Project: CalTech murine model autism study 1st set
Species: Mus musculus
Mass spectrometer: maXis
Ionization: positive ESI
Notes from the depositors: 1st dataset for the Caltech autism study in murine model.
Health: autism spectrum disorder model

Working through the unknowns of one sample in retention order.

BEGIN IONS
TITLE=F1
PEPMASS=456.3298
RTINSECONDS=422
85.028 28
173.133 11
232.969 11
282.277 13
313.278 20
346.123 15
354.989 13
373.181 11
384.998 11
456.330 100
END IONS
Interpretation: By mass alone: 85.028 C4H5O2+.

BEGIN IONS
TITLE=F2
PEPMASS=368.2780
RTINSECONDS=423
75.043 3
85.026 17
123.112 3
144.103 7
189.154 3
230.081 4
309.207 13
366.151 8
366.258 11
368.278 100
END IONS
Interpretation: Best ion formula, uncertain: C21H38NO4+.

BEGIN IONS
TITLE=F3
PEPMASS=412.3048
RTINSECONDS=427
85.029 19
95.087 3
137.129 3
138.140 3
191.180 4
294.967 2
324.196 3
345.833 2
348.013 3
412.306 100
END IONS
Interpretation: Best ion formula, uncertain: C23H42NO5+.

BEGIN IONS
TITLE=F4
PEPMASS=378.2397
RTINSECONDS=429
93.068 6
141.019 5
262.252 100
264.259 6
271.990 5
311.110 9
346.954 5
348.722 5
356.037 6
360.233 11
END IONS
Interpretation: Best ion formula, uncertain: C18H37NO5P+.

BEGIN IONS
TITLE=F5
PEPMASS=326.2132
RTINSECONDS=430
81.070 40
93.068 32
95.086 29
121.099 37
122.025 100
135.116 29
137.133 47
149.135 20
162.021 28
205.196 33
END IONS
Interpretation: Best ion formula, uncertain: C18H32NO2S+. A better scan would help confirm this.

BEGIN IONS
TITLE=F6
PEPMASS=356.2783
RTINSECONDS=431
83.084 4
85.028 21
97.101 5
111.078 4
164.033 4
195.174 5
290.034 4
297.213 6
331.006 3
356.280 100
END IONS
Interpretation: C20H38NO4+; most likely C20H37NO4 as [M+H]+. No structure assigned.

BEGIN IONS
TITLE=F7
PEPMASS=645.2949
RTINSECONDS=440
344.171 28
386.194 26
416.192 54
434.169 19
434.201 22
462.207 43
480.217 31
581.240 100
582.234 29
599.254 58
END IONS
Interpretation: Neutral losses: C2H6O to 599.254. Formula candidates: C28H45N4O13+ 0.14.

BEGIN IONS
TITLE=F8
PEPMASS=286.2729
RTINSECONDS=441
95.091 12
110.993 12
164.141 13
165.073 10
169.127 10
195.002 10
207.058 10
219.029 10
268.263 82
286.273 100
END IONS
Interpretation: C17H36NO2+; most likely C17H35NO2 as [M+H]+. No structure assigned.
